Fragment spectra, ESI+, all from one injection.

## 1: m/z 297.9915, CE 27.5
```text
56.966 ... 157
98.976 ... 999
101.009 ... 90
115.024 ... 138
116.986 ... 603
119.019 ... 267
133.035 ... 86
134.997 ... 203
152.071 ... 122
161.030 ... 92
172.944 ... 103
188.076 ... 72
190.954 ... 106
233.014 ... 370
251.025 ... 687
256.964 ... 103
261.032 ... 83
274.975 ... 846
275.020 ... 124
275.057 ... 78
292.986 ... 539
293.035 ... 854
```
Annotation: Reads as calcium adduct ion (CaC15H7O3Na+).

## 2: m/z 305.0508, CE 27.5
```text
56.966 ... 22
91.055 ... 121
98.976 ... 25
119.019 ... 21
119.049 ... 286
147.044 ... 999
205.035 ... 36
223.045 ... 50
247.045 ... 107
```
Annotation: Formula candidates: C11H13O10+, score 0.80. Top candidate: [M+H]+ of C11H12O10. Under C11H13O10+: main product ions: 247.045 C9H11O8+, 223.045 C7H11O8+, 147.044 C9H7O2+, 119.049 C8H7O+, 91.055 C7H7+. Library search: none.

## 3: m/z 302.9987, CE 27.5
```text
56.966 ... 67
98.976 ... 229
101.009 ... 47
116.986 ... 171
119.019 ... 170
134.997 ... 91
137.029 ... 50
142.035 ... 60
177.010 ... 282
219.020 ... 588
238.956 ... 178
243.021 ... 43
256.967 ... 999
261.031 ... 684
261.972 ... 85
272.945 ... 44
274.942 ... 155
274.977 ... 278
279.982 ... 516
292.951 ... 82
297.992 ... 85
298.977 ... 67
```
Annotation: Reads as metal adduct ion.

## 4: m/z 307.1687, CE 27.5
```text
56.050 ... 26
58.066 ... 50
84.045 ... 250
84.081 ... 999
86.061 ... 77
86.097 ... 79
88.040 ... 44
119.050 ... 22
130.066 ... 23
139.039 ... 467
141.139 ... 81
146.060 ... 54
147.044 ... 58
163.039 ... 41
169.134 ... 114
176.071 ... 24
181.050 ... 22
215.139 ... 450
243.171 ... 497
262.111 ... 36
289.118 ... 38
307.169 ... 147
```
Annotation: Formula candidates: C13H27N2O4S+, score 0.58. Top candidate: [M+H]+ of C13H26N2O4S. Under C13H27N2O4S+: peaks explained: 243.171 C12H23N2O3+, 215.139 C10H19N2O3+, 169.134 C9H17N2O+, 163.039 C9H7O3+, 147.044 C9H7O2+, 146.060 C9H8NO+, 141.139 C8H17N2+, 139.039 C7H7O3+, 88.040 C3H6NO2+, 86.097 C5H12N+, 86.061 C4H8NO+, 84.081 C5H10N+, 84.045 C4H6NO+, 58.066 C3H8N+. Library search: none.

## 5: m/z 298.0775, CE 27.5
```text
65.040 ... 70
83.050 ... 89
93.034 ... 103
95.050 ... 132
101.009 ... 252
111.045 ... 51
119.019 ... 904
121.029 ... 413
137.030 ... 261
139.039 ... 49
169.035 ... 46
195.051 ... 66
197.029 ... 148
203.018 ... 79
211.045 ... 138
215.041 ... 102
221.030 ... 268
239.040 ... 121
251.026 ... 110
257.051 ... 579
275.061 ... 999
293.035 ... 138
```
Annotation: By mass alone: 95.050 C6H7O+, 93.034 C6H5O+, 83.050 C5H7O+. No confident formula. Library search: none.

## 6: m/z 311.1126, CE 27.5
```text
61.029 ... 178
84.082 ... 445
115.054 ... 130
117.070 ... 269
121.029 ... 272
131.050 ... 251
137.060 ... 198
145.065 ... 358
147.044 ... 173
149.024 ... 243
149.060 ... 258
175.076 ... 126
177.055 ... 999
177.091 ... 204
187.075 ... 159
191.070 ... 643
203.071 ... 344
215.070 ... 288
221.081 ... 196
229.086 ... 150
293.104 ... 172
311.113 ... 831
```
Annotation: Mass differences fit H2O to 293.104, C6H10O5 to 149.060, C6H12O6 to 131.050. By mass alone: 145.065 C10H9O+, 137.060 C8H9O2+, 117.070 C9H9+, 115.054 C9H7+. No confident formula. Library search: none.

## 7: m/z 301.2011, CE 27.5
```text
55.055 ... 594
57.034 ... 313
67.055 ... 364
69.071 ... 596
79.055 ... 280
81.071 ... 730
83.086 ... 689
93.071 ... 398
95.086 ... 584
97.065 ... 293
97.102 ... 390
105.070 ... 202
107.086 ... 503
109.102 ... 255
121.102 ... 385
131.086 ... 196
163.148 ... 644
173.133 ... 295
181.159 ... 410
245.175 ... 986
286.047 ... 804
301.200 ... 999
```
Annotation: By mass alone: 163.148 C12H19+, 121.102 C9H13+, 109.102 C8H13+, 107.086 C8H11+, 97.102 C7H13+, 97.065 C6H9O+, 95.086 C7H11+, 93.071 C7H9+. No confident formula. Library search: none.

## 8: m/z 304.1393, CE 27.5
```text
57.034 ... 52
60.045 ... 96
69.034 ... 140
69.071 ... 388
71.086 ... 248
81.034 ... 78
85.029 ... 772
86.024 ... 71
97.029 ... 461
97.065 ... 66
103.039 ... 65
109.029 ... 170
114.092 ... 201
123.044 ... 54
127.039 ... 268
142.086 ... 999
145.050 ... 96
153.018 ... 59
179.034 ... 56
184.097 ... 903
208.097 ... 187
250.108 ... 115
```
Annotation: Ion C13H22NO7+, likely [M+H]+ of C13H21NO7; structure open.
Assigned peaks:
57.034: C3H5O+
60.045: C2H6NO+
69.034: C4H5O+
69.071: C5H9+
71.086: C5H11+
81.034: C5H5O+
85.029: C4H5O2+
86.024: C3H4NO2+
97.029: C5H5O2+
97.065: C6H9O+
103.039: C4H7O3+
109.029: C6H5O2+
114.092: C6H12NO+
123.044: C7H7O2+
127.039: C6H7O3+
142.086: C7H12NO2+
145.050: C6H9O4+
153.018: C7H5O4+
184.097: C9H14NO3+
208.097: C11H14NO3+
250.108: C13H16NO4+

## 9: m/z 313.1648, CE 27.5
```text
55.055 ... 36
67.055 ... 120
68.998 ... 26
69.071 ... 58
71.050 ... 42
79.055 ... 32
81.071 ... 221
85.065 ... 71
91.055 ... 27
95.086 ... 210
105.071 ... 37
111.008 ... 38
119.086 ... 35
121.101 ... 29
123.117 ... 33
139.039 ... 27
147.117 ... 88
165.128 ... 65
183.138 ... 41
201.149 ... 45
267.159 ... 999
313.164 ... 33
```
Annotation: Best ion formula, uncertain: C16H25O6+.
Assigned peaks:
67.055: C5H7+
69.071: C5H9+
71.050: C4H7O+
81.071: C6H9+
85.065: C5H9O+
95.086: C7H11+
147.117: C11H15+
165.128: C11H17O+
183.138: C11H19O2+
201.149: C11H21O3+
267.159: C15H23O4+
313.164: C16H25O6+ precursor

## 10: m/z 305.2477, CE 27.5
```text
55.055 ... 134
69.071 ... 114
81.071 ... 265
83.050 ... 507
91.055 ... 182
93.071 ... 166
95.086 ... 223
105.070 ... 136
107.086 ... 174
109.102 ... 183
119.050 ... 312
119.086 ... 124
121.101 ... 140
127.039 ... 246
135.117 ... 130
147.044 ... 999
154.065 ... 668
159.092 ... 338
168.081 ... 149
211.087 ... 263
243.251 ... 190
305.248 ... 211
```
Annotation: Ion formula C20H33O2+; adduct and structure open.
Assigned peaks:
55.055: C4H7+
69.071: C5H9+
81.071: C6H9+
83.050: C5H7O+
91.055: C7H7+
93.071: C7H9+
95.086: C7H11+
105.070: C8H9+
107.086: C8H11+
109.102: C8H13+
119.050: C8H7O+
119.086: C9H11+
121.101: C9H13+
135.117: C10H15+
305.248: C20H33O2+ precursor

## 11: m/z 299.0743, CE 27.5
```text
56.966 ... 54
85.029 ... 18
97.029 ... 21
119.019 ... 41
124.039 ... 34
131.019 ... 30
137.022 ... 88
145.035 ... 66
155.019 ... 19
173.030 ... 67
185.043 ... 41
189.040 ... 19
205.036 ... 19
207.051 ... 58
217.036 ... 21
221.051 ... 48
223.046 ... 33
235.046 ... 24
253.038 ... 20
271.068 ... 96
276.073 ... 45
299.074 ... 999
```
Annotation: Mass differences fit C6H10O5 to 137.022. By mass alone: 124.039 C6H6NO2+, 97.029 C5H5O2+. No confident formula. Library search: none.

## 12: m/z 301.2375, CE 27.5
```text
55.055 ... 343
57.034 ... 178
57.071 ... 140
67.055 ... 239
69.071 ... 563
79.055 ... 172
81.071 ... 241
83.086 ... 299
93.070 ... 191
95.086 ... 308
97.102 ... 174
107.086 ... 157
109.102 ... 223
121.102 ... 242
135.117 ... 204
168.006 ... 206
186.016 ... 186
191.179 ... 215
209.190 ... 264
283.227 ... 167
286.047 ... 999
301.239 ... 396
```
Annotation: Ion formula C17H33O4+; adduct and structure open. Likely class: Glycerolipids.
Assigned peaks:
55.055: C4H7+
57.034: C3H5O+
57.071: C4H9+
67.055: C5H7+
69.071: C5H9+
79.055: C6H7+
81.071: C6H9+
83.086: C6H11+
93.070: C7H9+
95.086: C7H11+
97.102: C7H13+
107.086: C8H11+
109.102: C8H13+
121.102: C9H13+
135.117: C10H15+
191.179: C14H23+
209.190: C14H25O+
283.227: C17H31O3+
301.239: C17H33O4+ precursor

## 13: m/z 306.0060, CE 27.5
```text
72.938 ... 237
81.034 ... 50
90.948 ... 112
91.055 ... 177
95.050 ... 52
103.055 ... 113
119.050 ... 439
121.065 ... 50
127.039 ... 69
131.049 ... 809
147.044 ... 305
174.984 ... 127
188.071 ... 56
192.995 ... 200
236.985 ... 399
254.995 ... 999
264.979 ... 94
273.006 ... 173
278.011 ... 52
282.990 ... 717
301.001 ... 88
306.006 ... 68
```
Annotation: By mass alone: 103.055 C8H7+, 95.050 C6H7O+, 91.055 C7H7+. Commonly read as 91.055 (benzyl or tropylium), though other structures fit. No confident formula. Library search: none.

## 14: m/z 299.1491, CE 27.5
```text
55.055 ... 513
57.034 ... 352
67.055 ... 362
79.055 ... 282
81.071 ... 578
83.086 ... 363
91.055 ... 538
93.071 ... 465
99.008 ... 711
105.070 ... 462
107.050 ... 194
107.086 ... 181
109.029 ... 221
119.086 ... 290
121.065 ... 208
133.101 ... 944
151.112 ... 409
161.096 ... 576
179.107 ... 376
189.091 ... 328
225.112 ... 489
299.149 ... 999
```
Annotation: Ion C15H23O6+, likely [M+H]+ of C15H22O6; structure open.
Assigned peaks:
55.055: C4H7+
57.034: C3H5O+
67.055: C5H7+
79.055: C6H7+
81.071: C6H9+
83.086: C6H11+
91.055: C7H7+
93.071: C7H9+
99.008: C4H3O3+
105.070: C8H9+
107.050: C7H7O+
107.086: C8H11+
109.029: C6H5O2+
119.086: C9H11+
121.065: C8H9O+
133.101: C10H13+
151.112: C10H15O+
161.096: C11H13O+
179.107: C11H15O2+
189.091: C12H13O2+
225.112: C12H17O4+
299.149: C15H23O6+ precursor

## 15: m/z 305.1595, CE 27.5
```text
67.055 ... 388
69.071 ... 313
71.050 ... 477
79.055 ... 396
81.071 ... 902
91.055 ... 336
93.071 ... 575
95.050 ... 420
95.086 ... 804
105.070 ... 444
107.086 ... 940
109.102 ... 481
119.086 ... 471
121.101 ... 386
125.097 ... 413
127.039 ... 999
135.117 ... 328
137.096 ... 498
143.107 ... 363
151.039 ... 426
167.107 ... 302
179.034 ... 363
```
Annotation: Best ion formula, uncertain: C14H25O7+.
Assigned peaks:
67.055: C5H7+
69.071: C5H9+
71.050: C4H7O+
79.055: C6H7+
81.071: C6H9+
91.055: C7H7+
93.071: C7H9+
95.050: C6H7O+
95.086: C7H11+
105.070: C8H9+
107.086: C8H11+
109.102: C8H13+
119.086: C9H11+
121.101: C9H13+
125.097: C8H13O+
127.039: C6H7O3+
135.117: C10H15+
137.096: C9H13O+
143.107: C8H15O2+
151.039: C8H7O3+
167.107: C10H15O2+

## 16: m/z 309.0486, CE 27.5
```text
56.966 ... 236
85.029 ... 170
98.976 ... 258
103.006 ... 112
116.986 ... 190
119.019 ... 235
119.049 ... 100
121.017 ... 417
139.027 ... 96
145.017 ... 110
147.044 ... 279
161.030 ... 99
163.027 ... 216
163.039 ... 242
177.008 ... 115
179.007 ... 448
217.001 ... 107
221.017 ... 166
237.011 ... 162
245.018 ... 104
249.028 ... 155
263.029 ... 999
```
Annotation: Mass differences fit C2H4O2 to 249.028. No confident formula. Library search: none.

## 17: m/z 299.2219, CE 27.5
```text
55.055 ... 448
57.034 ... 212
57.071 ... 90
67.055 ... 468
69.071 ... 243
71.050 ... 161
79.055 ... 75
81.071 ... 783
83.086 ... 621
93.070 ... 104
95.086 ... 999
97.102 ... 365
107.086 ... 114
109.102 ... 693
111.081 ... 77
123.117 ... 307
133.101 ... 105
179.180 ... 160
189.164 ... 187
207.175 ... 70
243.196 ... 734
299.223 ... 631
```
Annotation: Ion C17H31O4+, likely [M+H]+ of C17H30O4; structure open.
Assigned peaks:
55.055: C4H7+
57.034: C3H5O+
57.071: C4H9+
67.055: C5H7+
69.071: C5H9+
71.050: C4H7O+
79.055: C6H7+
81.071: C6H9+
83.086: C6H11+
93.070: C7H9+
95.086: C7H11+
97.102: C7H13+
107.086: C8H11+
109.102: C8H13+
111.081: C7H11O+
123.117: C9H15+
133.101: C10H13+
179.180: C13H23+
189.164: C14H21+
207.175: C14H23O+
243.196: C14H27O3+
299.223: C17H31O4+ precursor

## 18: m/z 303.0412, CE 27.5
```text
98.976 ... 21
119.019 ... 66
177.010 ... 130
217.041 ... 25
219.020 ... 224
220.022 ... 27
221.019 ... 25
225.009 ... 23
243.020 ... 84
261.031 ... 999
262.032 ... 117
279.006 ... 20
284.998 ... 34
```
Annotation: Mass differences fit C2H2O to 261.031. Formula candidates: C11H13Cl2N4O2+, score 0.29. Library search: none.

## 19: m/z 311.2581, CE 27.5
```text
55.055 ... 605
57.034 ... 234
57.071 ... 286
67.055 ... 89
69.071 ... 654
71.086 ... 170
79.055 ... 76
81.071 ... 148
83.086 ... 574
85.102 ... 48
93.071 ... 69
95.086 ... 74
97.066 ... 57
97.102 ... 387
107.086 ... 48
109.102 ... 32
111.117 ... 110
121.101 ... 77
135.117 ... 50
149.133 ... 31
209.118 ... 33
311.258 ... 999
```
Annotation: Tentatively the lipid MG 16:1 (C19H36O4, [M+H-H2O]+).
Assigned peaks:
55.055: C4H7+
57.034: C3H5O+
57.071: C4H9+
67.055: C5H7+
69.071: C5H9+
71.086: C5H11+
79.055: C6H7+
81.071: C6H9+
83.086: C6H11+
85.102: C6H13+
93.071: C7H9+
95.086: C7H11+
97.066: C6H9O+
97.102: C7H13+
107.086: C8H11+
109.102: C8H13+
111.117: C8H15+
121.101: C9H13+
135.117: C10H15+
149.133: C11H17+
311.258: C19H35O3+ precursor

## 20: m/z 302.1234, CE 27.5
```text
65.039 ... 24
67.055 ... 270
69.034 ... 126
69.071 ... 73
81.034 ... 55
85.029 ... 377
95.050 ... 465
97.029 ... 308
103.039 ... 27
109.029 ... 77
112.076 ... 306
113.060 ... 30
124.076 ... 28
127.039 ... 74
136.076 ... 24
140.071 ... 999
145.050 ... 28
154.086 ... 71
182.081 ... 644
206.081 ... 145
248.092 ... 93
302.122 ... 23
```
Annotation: Ion C13H20NO7+, likely [M+H]+ of C13H19NO7; structure open.
Assigned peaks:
67.055: C5H7+
69.034: C4H5O+
69.071: C5H9+
81.034: C5H5O+
85.029: C4H5O2+
95.050: C6H7O+
97.029: C5H5O2+
109.029: C6H5O2+
112.076: C6H10NO+
127.039: C6H7O3+
140.071: C7H10NO2+
154.086: C8H12NO2+
182.081: C9H12NO3+
206.081: C11H12NO3+
248.092: C13H14NO4+
302.122: C13H20NO7+ precursor
Structure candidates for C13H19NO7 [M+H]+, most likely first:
0.39 CCC1=C(C)C(=O)N(C2OC(CO)C(O)C(O)C2O)C1=O
0.61 not listed

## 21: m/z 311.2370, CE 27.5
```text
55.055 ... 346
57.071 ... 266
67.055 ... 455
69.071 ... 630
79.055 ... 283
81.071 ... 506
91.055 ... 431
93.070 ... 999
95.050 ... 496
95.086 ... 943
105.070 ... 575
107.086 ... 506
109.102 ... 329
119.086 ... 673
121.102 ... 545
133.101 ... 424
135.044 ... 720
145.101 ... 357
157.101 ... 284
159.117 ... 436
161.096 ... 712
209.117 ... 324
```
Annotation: Best ion formula, uncertain: C22H31O+.
Assigned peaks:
55.055: C4H7+
57.071: C4H9+
67.055: C5H7+
69.071: C5H9+
79.055: C6H7+
81.071: C6H9+
91.055: C7H7+
93.070: C7H9+
95.050: C6H7O+
95.086: C7H11+
105.070: C8H9+
107.086: C8H11+
109.102: C8H13+
119.086: C9H11+
121.102: C9H13+
133.101: C10H13+
145.101: C11H13+
157.101: C12H13+
159.117: C12H15+
161.096: C11H13O+
Structure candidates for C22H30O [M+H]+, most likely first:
0.25 Desogestrel, C#CC1(O)CCC2C3CCC4=CCCCC4C3C(=C)CC21CC
0.75 not listed

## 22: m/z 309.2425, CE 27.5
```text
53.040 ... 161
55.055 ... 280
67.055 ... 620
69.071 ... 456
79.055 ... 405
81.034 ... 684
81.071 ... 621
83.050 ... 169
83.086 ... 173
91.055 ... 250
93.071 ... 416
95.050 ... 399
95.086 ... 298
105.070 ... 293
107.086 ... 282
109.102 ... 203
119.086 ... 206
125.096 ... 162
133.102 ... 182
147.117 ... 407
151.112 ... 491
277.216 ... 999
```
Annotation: Tentatively the lipid FA 18:3;O methyl ester (C19H32O3, [M+H]+).
Assigned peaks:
53.040: C4H5+
55.055: C4H7+
67.055: C5H7+
69.071: C5H9+
79.055: C6H7+
81.034: C5H5O+
81.071: C6H9+
83.050: C5H7O+
83.086: C6H11+
91.055: C7H7+
93.071: C7H9+
95.050: C6H7O+
95.086: C7H11+
105.070: C8H9+
107.086: C8H11+
109.102: C8H13+
119.086: C9H11+
125.096: C8H13O+
133.102: C10H13+
147.117: C11H15+
151.112: C10H15O+
277.216: C18H29O2+

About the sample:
Species named by the depositors: Nephrolepis auriculata
Mass spectrometer: Q Exactive
Dataset: Reference metabolome of Nephrolepis auriculata, several tissues, redundant spectra removed
